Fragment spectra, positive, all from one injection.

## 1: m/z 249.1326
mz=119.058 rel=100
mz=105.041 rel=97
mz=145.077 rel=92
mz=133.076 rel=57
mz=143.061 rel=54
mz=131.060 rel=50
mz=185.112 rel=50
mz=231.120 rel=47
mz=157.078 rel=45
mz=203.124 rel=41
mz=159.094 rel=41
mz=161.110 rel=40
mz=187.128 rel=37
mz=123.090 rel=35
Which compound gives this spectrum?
Neutral losses: H2O to 231.120. Small ions: 133.076 C8H9N2+, 131.060 C8H7N2+. Eluted at 3.5 min.

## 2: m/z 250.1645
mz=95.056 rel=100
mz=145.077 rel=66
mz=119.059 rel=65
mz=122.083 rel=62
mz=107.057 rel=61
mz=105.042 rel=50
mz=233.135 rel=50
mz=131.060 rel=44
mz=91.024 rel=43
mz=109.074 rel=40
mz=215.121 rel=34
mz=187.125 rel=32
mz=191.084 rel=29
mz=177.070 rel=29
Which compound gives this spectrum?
Small ions: 131.060 C8H7N2+. Eluted at 3.6 min.

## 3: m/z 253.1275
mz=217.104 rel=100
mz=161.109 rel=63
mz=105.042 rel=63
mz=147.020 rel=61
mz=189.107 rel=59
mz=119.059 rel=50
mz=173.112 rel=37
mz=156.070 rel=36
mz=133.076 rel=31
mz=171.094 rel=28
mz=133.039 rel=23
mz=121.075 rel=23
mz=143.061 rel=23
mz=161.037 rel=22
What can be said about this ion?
Unknown. Eluted at 3.6 min.

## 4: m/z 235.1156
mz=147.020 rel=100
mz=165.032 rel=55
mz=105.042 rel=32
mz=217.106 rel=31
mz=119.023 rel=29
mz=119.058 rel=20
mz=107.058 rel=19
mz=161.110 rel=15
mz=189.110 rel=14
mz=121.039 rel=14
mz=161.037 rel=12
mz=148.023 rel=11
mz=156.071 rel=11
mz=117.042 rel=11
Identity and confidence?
Neutral losses: H2O to 217.106, CH2O2 to 189.110. Eluted at 3.6 min.

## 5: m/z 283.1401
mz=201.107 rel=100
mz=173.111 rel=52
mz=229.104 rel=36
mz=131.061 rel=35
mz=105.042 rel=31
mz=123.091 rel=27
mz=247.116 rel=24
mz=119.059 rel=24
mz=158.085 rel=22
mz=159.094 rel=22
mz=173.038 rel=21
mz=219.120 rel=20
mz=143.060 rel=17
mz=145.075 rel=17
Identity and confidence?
Best ion formula, uncertain: C12H19N4O4+. This ion alone may not settle the call. Eluted at 3.7 min.

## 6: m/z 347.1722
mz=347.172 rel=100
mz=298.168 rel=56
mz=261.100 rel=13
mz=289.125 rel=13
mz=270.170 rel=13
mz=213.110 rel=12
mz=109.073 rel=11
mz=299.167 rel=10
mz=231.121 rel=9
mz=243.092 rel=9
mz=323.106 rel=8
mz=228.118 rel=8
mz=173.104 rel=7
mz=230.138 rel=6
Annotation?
Neutral losses: CH4S to 299.167. Eluted at 3.8 min.

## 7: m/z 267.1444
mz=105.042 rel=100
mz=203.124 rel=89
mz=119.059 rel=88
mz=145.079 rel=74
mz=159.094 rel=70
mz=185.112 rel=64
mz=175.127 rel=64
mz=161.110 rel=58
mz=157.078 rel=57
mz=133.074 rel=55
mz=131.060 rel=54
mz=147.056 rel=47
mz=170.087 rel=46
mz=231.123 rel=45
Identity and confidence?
Neutral losses: 2 H2O to 231.123. Small ions: 131.060 C8H7N2+. Eluted at 3.8 min.

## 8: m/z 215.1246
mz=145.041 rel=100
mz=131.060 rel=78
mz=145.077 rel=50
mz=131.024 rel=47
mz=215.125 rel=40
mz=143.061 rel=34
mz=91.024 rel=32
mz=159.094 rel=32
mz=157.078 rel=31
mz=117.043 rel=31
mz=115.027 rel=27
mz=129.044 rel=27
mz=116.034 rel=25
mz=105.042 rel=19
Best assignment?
No annotation. Eluted at 4.0 min.

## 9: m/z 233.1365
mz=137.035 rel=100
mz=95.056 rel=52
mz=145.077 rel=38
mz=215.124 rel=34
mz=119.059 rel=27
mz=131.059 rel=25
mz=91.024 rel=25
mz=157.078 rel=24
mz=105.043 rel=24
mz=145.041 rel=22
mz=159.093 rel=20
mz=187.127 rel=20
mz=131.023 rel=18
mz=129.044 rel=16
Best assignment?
Neutral losses: H2O to 215.124. Eluted at 4.1 min.

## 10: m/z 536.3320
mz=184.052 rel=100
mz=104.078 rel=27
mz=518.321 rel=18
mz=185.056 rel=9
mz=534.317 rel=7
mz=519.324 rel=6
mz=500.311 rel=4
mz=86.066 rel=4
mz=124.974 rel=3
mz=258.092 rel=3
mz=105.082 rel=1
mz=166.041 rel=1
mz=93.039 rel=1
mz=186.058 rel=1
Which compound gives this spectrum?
Neutral losses: H2O to 518.321. Formula candidates: C28H46N3O7+, score 0.16. Eluted at 4.2 min.

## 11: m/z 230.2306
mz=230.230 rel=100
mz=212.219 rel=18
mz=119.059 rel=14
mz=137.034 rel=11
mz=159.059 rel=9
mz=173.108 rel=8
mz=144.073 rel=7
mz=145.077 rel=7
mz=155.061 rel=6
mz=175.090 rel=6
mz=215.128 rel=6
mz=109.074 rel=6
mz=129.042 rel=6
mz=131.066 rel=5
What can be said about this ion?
Neutral losses: H2O to 212.219. Eluted at 4.2 min.

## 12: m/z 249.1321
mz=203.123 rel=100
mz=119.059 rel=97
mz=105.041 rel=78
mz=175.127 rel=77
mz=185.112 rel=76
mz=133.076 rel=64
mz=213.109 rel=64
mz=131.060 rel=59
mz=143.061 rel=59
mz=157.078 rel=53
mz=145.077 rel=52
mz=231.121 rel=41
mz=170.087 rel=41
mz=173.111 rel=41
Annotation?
Neutral losses: H2O to 231.121. Small ions: 131.060 C8H7N2+. Eluted at 4.2 min.

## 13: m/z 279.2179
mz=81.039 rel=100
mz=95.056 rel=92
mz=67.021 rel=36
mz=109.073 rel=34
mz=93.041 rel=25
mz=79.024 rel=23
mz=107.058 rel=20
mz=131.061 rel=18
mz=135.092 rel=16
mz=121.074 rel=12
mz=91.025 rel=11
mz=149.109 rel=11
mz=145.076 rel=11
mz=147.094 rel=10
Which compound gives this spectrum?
Small ions: 135.092 C8H11N2+. Eluted at 5.0 min.

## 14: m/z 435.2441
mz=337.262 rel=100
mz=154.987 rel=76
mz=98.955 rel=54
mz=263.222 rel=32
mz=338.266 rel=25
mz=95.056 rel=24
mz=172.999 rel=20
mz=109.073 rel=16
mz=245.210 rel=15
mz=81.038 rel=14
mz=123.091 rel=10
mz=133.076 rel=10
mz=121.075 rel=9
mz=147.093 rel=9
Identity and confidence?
Small ions: 133.076 C8H9N2+. Eluted at 5.1 min.

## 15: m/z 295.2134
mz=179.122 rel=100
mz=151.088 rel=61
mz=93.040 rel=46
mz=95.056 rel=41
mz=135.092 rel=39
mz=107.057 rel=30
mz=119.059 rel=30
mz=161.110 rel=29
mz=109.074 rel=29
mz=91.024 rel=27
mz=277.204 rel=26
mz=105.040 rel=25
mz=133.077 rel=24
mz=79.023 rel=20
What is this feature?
Small ions: 135.092 C8H11N2+. Eluted at 5.1 min.

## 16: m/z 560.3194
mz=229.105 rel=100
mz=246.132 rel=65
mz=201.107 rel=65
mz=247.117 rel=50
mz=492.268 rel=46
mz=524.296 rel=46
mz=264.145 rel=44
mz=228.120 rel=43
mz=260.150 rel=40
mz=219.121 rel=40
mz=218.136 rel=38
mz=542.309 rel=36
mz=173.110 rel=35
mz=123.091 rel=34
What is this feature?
Neutral losses: H2O to 542.309, 2 H2O to 524.296. Eluted at 5.3 min.

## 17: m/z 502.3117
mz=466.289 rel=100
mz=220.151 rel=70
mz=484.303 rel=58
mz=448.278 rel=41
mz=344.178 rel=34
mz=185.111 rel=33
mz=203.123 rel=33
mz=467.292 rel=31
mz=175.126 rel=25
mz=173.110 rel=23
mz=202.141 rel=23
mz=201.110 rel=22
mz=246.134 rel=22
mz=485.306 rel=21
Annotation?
Neutral losses: 2 H2O to 466.289, 3 H2O to 448.278. Eluted at 5.5 min.

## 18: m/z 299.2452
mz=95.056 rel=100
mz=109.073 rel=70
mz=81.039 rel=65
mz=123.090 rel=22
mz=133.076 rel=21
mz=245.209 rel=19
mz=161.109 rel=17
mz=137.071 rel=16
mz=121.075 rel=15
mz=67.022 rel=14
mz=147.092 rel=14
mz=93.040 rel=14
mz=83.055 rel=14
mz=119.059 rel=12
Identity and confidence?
Not annotated. Eluted at 5.8 min.

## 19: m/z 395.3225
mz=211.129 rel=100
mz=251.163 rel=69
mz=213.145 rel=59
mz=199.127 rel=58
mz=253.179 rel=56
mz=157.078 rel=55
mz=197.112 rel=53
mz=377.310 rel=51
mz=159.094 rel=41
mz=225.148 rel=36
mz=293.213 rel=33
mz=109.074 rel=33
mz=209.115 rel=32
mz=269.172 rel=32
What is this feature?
Neutral losses: H2O to 377.310. Eluted at 5.9 min.

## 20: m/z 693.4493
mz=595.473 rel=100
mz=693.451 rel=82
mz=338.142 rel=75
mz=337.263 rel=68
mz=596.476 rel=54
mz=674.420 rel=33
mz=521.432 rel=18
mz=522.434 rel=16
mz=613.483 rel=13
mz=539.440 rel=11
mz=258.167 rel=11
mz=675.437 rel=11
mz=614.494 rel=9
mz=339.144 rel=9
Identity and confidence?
C39H66O8P+; most likely C39H65O8P as [M+H]+. No structure assigned. This scan alone may not settle the call. Confidence 0.71. Eluted at 6.0 min.
Peaks:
  595.473: C39H63O4+ (H3PO4 lost)
  613.483: C39H65O5+ (HPO3 lost)
  675.437: C39H64O7P+ (H2O lost)
  693.451: C39H66O8P+ precursor

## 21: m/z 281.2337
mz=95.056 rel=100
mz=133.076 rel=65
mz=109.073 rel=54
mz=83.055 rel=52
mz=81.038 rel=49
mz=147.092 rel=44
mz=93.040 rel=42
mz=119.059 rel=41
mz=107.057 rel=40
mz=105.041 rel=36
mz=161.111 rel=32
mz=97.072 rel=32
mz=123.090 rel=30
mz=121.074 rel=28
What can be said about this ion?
No confident match or formula. Eluted at 6.0 min.

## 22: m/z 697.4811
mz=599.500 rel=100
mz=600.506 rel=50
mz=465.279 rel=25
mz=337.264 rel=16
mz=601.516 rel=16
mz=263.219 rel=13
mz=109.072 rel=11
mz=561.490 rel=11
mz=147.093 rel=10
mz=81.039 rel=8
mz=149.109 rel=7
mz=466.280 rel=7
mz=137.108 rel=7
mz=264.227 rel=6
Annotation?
Likely the lipid PA 36:4 (C39H69O8P, [M+H]+). Confidence 0.86. Eluted at 6.4 min.
Peaks:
  465.279: C26H42O5P+
  561.490: C36H65O4+
  599.500: C39H67O4+ (H3PO4 lost)
  601.516: C39H69O4+ (HO4P lost)

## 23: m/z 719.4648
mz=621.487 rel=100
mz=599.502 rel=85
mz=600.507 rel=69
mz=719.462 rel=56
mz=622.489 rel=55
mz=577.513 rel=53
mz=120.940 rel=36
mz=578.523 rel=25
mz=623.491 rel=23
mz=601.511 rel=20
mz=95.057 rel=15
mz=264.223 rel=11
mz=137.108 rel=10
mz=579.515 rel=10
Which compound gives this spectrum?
Best ion formula, uncertain: C39H69NaO8P+. Eluted at 6.5 min.

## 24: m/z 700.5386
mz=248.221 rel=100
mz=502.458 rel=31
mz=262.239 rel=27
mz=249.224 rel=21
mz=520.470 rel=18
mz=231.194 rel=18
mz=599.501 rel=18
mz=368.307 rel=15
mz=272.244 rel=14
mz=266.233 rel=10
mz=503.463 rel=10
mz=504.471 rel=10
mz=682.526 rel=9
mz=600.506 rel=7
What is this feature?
Tentatively the lipid HexCer 33:2;O3 (C39H73NO9, [M+H]+). Confidence 0.64. Eluted at 6.7 min.
Peaks:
  248.221: C13H30NO3+
  262.239: C14H32NO3+
  368.307: C26H40O+•
  504.471: C37H60+•
  520.470: C33H62NO3+
  682.526: C39H72NO8+ (H2O lost)

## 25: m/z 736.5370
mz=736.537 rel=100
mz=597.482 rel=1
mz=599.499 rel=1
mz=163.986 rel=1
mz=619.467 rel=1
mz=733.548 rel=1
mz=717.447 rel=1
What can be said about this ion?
Tentatively the lipid HexCer 34:2;O3 (C40H75NO9, [M+Na]+). This ion alone may not settle the call. Confidence 0.69. Eluted at 6.9 min.
Peaks:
  597.482: C37H66NaO4+
  599.499: C37H68NaO4+
  736.537: C40H75NNaO9+ precursor

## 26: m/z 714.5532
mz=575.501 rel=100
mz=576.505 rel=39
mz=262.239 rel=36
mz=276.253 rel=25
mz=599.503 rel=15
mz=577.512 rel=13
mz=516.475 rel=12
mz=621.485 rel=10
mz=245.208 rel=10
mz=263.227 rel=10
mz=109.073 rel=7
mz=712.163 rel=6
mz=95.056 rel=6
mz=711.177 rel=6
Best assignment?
Tentatively the lipid HexCer 34:2;O3 (C40H75NO9, [M+H]+). Confidence 0.53. Eluted at 6.9 min.
Peaks:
  262.239: C14H32NO3+
  276.253: C15H34NO3+
  575.501: C37H67O4+
  599.503: C39H67O4+

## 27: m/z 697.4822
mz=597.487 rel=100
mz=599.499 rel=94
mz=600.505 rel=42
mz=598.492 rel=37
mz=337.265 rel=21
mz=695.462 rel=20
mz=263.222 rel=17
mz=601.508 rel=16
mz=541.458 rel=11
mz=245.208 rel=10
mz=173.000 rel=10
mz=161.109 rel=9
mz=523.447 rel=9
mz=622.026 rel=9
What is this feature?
C39H70O8P+; most likely C39H69O8P as [M+H]+. No structure assigned. Eluted at 6.9 min.

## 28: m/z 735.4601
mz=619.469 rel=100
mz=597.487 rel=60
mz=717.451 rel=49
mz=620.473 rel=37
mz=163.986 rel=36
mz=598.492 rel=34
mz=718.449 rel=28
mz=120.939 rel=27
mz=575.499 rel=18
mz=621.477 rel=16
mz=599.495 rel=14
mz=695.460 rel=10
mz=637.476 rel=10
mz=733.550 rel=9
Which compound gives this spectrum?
Best ion formula, uncertain: C39H69NaO9P+. This scan alone may not settle the call. Eluted at 7.0 min.

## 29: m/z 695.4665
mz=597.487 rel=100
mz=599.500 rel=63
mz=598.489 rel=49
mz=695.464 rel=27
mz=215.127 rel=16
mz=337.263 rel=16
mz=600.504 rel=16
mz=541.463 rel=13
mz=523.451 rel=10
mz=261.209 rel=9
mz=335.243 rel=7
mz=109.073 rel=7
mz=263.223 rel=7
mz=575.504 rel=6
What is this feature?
Best ion formula, uncertain: C39H68O8P+. Eluted at 7.0 min.

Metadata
Sample origin: Lactarius luculentus var. laetus
Mass spectrometer: impact HD
Setting: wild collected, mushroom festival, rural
Material: mushroom fruiting body tissue
Extract: methanol
Project: Mount Pisgah Mushrooms 2019 Samples
Accession: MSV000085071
